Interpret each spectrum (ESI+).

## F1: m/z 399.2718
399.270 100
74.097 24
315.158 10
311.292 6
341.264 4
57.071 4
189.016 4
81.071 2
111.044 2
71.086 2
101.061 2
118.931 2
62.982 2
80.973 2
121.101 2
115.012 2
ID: Small ions: 121.101 C9H13+, 111.044 C6H7O2+, 71.086 C5H11+. No formula scored well. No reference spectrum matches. RT = 10.5 min

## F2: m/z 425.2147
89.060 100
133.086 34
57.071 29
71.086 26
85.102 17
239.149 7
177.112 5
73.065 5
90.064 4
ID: Small ions: 133.086 C6H13O3+, 89.060 C4H9O2+, 85.102 C6H13+. Possible markers: 133.086 (polyethylene glycol unit), 89.060 (polyethylene glycol unit). Candidate ion formulas, none certain: C20H34NaO8+, score 0.13. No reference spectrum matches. RT = 10.5 min

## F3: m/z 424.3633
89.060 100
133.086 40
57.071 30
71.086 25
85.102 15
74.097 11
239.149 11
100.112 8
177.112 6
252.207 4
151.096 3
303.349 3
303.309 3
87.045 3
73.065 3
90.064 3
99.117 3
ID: [M+NH4]+ of C22H46O6; a weak lead is Laureth-5, CCCCCCCCCCCCOCCOCCOCCOCCOCCO or something close to it. Likely class: Organooxygen compounds. (p = 0.68). RT = 10.5 min.
Peak assignments: m/z 239.149 C10H23O6+ (C12H27N lost) | m/z 85.102 C6H13+ | m/z 71.086 C5H11+ | m/z 57.071 C4H9+
Ranked candidates for C22H46O6 [M+NH4]+: Laureth-5, CCCCCCCCCCCCOCCOCCOCCOCCOCCO (68%) | CCCCCC(C)CCCCCOCCOCCOCCOCCOCCO (7%) | CCCCCCCCC(C)CCOCCOCCOCCOCCOCCO (6%) | CCCCCCC(C)CCCCOCCOCCOCCOCCOCCO (3%) | other (16%)

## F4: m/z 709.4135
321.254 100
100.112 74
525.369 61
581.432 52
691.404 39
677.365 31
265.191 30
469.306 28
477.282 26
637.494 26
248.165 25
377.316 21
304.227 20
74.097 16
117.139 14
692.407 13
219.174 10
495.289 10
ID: Best ion formula, uncertain: C36H62NaO12+. This scan alone may not settle the call. RT = 10.6 min

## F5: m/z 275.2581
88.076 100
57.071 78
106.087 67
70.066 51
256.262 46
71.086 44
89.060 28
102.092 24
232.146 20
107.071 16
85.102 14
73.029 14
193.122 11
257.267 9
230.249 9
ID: Small ions: 89.060 C4H9O2+, 85.102 C6H13+, 73.029 C3H5O2+, 71.086 C5H11+. Possible markers: 89.060 (polyethylene glycol unit). No formula scored well. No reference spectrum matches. RT = 10.6 min

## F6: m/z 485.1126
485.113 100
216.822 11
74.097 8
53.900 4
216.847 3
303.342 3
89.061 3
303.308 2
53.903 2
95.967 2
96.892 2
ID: Best ion formula, uncertain: C23H21F3N2NaO3S+. This ion alone may not settle the call. RT = 10.6 min

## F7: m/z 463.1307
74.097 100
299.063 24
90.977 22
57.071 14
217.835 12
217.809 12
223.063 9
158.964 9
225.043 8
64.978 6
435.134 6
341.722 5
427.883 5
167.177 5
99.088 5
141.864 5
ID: Best ion formula, uncertain: C23H22F3N2O3S+. This scan alone may not settle the call. (p = 0.87). RT = 10.6 min.
Peak assignments: m/z 299.063 C16H9F2N2O2+ (C7H13FOS lost) | m/z 74.097 C4H12N+ | m/z 57.071 C4H9+

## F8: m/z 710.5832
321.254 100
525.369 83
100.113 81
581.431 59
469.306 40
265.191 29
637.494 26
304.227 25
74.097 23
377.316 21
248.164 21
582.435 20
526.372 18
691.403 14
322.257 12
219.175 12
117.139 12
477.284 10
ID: Small ions: 117.139 C6H17N2+, 100.113 C6H14N+, 74.097 C4H12N+. No formula scored well. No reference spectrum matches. RT = 10.6 min

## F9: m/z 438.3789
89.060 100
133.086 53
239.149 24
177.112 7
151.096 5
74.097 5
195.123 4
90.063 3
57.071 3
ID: C23H52NO6+; most likely C23H48O6 as [M+NH4]+. No structure assigned. Likely class: Organooxygen compounds. (p = 0.89). RT = 10.7 min.
Peak assignments: m/z 239.149 C10H23O6+ (C13H29N lost) | m/z 151.096 C6H15O4+
Ranked candidates for C23H48O6 [M+NH4]+: 2-[2-[2-[2-(2-tridecoxyethoxy)ethoxy]ethoxy]ethoxy]ethanol, CCCCCCCCCCCCCOCCOCCOCCOCCOCCO (20%) | CCCCCCCCCCCC(C)OCCOCCOCCOCCOCCO (in silico) (11%) | other (69%)

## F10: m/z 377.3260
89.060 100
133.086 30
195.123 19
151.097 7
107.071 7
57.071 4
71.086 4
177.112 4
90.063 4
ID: [M+H]+ of C21H44O5; a weak lead is 2-[2-[2-(2-tridecoxyethoxy)ethoxy]ethoxy]ethanol, CCCCCCCCCCCCCOCCOCCOCCOCCO or something close to it. Likely class: Organooxygen compounds. (p = 0.57). RT = 10.7 min.
Peak assignments: m/z 195.123 C8H19O5+ (C13H26 lost) | m/z 151.097 C6H15O4+ | m/z 107.071 C4H11O3+ | m/z 57.071 C4H9+
Ranked candidates for C21H44O5 [M+H]+: 2-[2-[2-(2-tridecoxyethoxy)ethoxy]ethoxy]ethanol, CCCCCCCCCCCCCOCCOCCOCCOCCO (57%) | other (43%)

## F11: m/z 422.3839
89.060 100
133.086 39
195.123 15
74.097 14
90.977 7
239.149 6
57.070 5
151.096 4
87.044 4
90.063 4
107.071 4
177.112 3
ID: C23H52NO5+; most likely C23H48O5 as [M+NH4]+. No structure assigned. Likely class: Organooxygen compounds. (p = 0.78). RT = 10.7 min.
Peak assignments: m/z 195.123 C8H19O5+ | m/z 151.096 C6H15O4+ | m/z 87.044 C4H7O2+ | m/z 57.070 C4H9+
Ranked candidates for C23H48O5 [M+NH4]+: 2-[2-[2-(2-pentadecoxyethoxy)ethoxy]ethoxy]ethanol, CCCCCCCCCCCCCCCOCCOCCOCCOCCO (50%) | other (50%)

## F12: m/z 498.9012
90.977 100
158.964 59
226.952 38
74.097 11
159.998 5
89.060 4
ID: Reads as salt cluster ion (C7H3O10F6Na6+). (p = 0.96). RT = 10.7 min

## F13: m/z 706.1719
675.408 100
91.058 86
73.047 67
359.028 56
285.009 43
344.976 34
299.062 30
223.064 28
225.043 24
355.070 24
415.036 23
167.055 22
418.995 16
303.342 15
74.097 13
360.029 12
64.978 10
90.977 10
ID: Likely siloxane background ion. (p = 0.95). RT = 10.7 min

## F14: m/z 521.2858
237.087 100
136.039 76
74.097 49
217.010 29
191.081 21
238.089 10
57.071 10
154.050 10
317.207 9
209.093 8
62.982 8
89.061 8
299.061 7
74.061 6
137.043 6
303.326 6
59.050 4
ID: [M+H]+ of C27H40N2O8; a weak lead is CCCCCCC1C(=O)OC(C)C(NC(=O)c2cccc(N)c2O)C(=O)OC(C)C1OC(=O)CC(C)C or something close to it. Likely class: Carboxylic acids and derivatives. (p = 0.52). RT = 10.7 min.
Peak assignments: m/z 317.207 C15H29N2O5+ | m/z 237.087 C11H13N2O4+ | m/z 217.010 C6H5N2O7+ | m/z 209.093 C10H13N2O3+ | m/z 191.081 C10H11N2O2+ | m/z 154.050 C7H8NO3+ | m/z 136.039 C7H6NO2+ | m/z 74.097 C4H12N+ | m/z 74.061 C3H8NO+ | m/z 57.071 C4H9+
Ranked candidates for C27H40N2O8 [M+H]+: CCCCCCC1C(=O)OC(C)C(NC(=O)c2cccc(N)c2O)C(=O)OC(C)C1OC(=O)CC(C)C (16%) | Deformylated antimycin A1a, CCCCCCC1C(=O)OC(C)C(NC(=O)c2cccc(N)c2O)C(=O)OC(C)C1OC(=O)C(C)CC (5%) | other (79%)

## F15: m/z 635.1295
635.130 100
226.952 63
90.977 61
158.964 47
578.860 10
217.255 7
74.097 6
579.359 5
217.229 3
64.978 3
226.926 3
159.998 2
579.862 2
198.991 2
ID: Likely inorganic or metal-containing ion. (p = 0.80). RT = 10.7 min

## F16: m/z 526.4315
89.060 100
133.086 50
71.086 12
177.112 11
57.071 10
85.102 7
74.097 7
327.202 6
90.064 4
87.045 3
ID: [M+NH4]+ of C27H56O8; a weak lead is CCCCCCCCCCCCCOCCOCCOCCOCCOCCOCCOCCO or something close to it. Likely class: Organooxygen compounds. (p = 0.69). RT = 10.7 min.
Peak assignments: m/z 327.202 C14H31O8+ (C13H29N lost) | m/z 85.102 C6H13+ | m/z 71.086 C5H11+ | m/z 57.071 C4H9+
Ranked candidates for C27H56O8 [M+NH4]+: CCCCCCCCCCCCCOCCOCCOCCOCCOCCOCCOCCO (69%) | CC(C)CCCCCCCCCCOCCOCCOCCOCCOCCOCCOCCO (4%) | other (27%)

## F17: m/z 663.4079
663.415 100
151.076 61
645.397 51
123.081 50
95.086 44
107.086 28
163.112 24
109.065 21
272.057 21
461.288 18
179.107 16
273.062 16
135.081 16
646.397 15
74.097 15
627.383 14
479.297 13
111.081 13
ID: Losses from the precursor: H2O to 645.397. Small ions: 163.112 C11H15O+, 151.076 C9H11O2+, 135.081 C9H11O+, 123.081 C8H11O+, 111.081 C7H11O+, 109.065 C7H9O+, 107.086 C8H11+, 95.086 C7H11+, 74.097 C4H12N+. No formula scored well. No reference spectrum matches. RT = 10.7 min

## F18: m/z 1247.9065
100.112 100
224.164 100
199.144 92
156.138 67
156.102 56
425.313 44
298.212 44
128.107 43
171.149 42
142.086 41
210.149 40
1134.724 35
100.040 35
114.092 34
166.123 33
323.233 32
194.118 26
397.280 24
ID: C64H119N12O12+; most likely C64H115N11O12 as [M+NH4]+. No structure assigned. Likely class: Peptidomimetics. (p = 0.98). RT = 10.7 min.
Peak assignments: m/z 397.280 C19H41O8+ | m/z 323.233 C18H31N2O3+ | m/z 298.212 C15H28N3O3+ | m/z 224.164 C13H22NO2+ | m/z 210.149 C12H20NO2+ | m/z 199.144 C10H19N2O2+ | m/z 194.118 C11H16NO2+ | m/z 171.149 C9H19N2O+ | m/z 166.123 C10H16NO+ | m/z 156.138 C9H18NO+ | m/z 156.102 C8H14NO2+ | m/z 142.086 C7H12NO2+ | m/z 128.107 C7H14NO+ | m/z 114.092 C6H12NO+ | m/z 100.112 C6H14N+ | m/z 100.040 C4H6NO2+
Ranked candidates for C64H115N11O12 [M+NH4]+: CC=CCC(C)C(O)C1C(=O)NC(CC)C(=O)N(C)CC(=O)N(C)C(CC(C)C)C(=O)NC(C(C)C)C(=O)N(C)C(CC(C)C)C(=O)NC(C(C)C)C(=O)NC(C)C(=O)N(C)C(CC(C)C)C(=O)N(C)C(CC(C)C)C(=O)N(C)C(C(C)C)C(=O)N1C (19%) | CC=CCC(C)C(O)C1C(=O)NC(CCC)C(=O)N(C)CC(=O)N(C)C(CC(C)C)C(=O)NC(CC(C)C)C(=O)N(C)C(CC(C)C)C(=O)NC(C)C(=O)NC(C)C(=O)N(C)C(CC(C)C)C(=O)N(C)C(CC(C)C)C(=O)N(C)C(C(C)C)C(=O)N1C (3%) | other (78%)

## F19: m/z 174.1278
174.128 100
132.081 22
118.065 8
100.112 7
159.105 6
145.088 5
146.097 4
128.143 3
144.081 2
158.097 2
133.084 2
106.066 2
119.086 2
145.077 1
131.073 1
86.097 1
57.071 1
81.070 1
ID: Likely 2,2,4-Trimethyl-1,2-dihydroquinoline, CC1=CC(C)(C)Nc2ccccc21 or a close isomer (C12H15N, [M+H]+). Likely class: Quinolines and derivatives. (p = 0.70). RT = 10.8 min.
Peak assignments: m/z 174.128 C12H16N+ (precursor) | m/z 159.105 C11H13N+• | m/z 158.097 C11H12N+ (CH4 lost) | m/z 146.097 C10H12N+ (C2H4 lost) | m/z 145.088 C10H11N+• | m/z 144.081 C10H10N+ (C2H6 lost) | m/z 132.081 C9H10N+ (C3H6 lost) | m/z 119.086 C9H11+ (C3H5N lost) | m/z 118.065 C8H8N+ (C4H8 lost) | m/z 106.066 C7H8N+ (C5H8 lost) | m/z 86.097 C5H12N+ (C7H4 lost) | m/z 81.070 C6H9+ (C6H7N lost) | m/z 57.071 C4H9+ (C8H7N lost)
Ranked candidates for C12H15N [M+H]+: 2,2,4-Trimethyl-1,2-dihydroquinoline, CC1=CC(C)(C)Nc2ccccc21 (46%) | other (54%)

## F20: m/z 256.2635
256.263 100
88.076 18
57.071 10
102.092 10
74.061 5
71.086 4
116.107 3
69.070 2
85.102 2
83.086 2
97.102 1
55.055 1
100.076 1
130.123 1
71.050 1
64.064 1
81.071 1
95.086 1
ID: Likely Palmitamide, CCCCCCCCCCCCCCCC(N)=O or a close isomer (C16H33NO, [M+H]+). Likely class: Fatty Acyls. (p = 0.88). RT = 10.8 min.
Peak assignments: m/z 256.263 C16H34NO+ (precursor) | m/z 130.123 C7H16NO+ (C9H18 lost) | m/z 116.107 C6H14NO+ (C10H20 lost) | m/z 102.092 C5H12NO+ (C11H22 lost) | m/z 100.076 C5H10NO+ (C11H24 lost) | m/z 97.102 C7H13+ (C9H21NO lost) | m/z 95.086 C7H11+ (C9H23NO lost) | m/z 88.076 C4H10NO+ (C12H24 lost) | m/z 85.102 C6H13+ (C10H21NO lost) | m/z 83.086 C6H11+ (C10H23NO lost) | m/z 81.071 C6H9+ (C10H25NO lost) | m/z 74.061 C3H8NO+ (C13H26 lost) | m/z 71.086 C5H11+ (C11H23NO lost) | m/z 71.050 C4H7O+ (C12H27N lost) | m/z 69.070 C5H9+ (C11H25NO lost) | m/z 57.071 C4H9+ (C12H25NO lost) | m/z 55.055 C4H7+
Ranked candidates for C16H33NO [M+H]+: Palmitamide, CCCCCCCCCCCCCCCC(N)=O (88%) | other (12%)

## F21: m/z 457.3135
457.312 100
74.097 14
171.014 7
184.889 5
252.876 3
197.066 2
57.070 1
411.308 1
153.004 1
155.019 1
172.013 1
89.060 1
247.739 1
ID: Best ion formula, uncertain: C23H46NaO7+. This ion alone may not settle the call. RT = 10.8 min

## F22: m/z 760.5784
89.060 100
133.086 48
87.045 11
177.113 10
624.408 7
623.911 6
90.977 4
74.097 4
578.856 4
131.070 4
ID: [M+NH4]+ of C38H78O13; a weak lead is CCCCCCCCCCCCCCOCCOCCOCCOCCOCCOCCOCCOCCOCCOCCOCCOCCO or something close to it. Likely class: Organooxygen compounds. (p = 0.63). RT = 10.8 min.
Peak assignments: m/z 177.113 C8H17O4+ | m/z 133.086 C6H13O3+ | m/z 89.060 C4H9O2+ | m/z 87.045 C4H7O2+
Ranked candidates for C38H78O13 [M+NH4]+: CCCCCCCCCCCCCCOCCOCCOCCOCCOCCOCCOCCOCCOCCOCCOCCOCCO (63%) | other (37%)

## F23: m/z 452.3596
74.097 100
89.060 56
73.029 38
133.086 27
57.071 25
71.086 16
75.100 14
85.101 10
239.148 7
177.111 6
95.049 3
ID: Best ion formula, uncertain: C23H50NO7+. (p = 0.53). RT = 10.8 min.
Peak assignments: m/z 133.086 C6H13O3+ | m/z 89.060 C4H9O2+ | m/z 85.101 C6H13+ | m/z 73.029 C3H5O2+ | m/z 71.086 C5H11+ | m/z 57.071 C4H9+

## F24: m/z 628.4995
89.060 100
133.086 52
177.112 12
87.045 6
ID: [M+NH4]+ of C32H66O10; a weak lead is CCCCCCCCCCCCCCOCCOCCOCCOCCOCCOCCOCCOCCOCCO or something close to it. Likely class: Organooxygen compounds. (p = 0.66). RT = 10.8 min.
Peak assignments: m/z 177.112 C8H17O4+ | m/z 133.086 C6H13O3+ | m/z 89.060 C4H9O2+ | m/z 87.045 C4H7O2+
Ranked candidates for C32H66O10 [M+NH4]+: CCCCCCCCCCCCCCOCCOCCOCCOCCOCCOCCOCCOCCOCCO (66%) | other (34%)

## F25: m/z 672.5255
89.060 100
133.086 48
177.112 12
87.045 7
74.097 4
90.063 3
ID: Likely CCCCCCCCCCCCCCOCCOCCOCCOCCOCCOCCOCCOCCOCCOCCO or a close isomer (C34H70O11, [M+NH4]+). Likely class: Organooxygen compounds. (p = 0.74). RT = 10.8 min.
Peak assignments: m/z 177.112 C8H17O4+ | m/z 133.086 C6H13O3+ | m/z 89.060 C4H9O2+ | m/z 87.045 C4H7O2+
Ranked candidates for C34H70O11 [M+NH4]+: CCCCCCCCCCCCCCOCCOCCOCCOCCOCCOCCOCCOCCOCCOCCO (74%) | other (26%)

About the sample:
Instrument: Q Exactive HF
Preparation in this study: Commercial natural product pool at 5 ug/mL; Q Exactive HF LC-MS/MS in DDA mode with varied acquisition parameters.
Sample: method: DDA, isolation window setting 3; dose: 5 ug/mL; material: commercial natural products pool
Study: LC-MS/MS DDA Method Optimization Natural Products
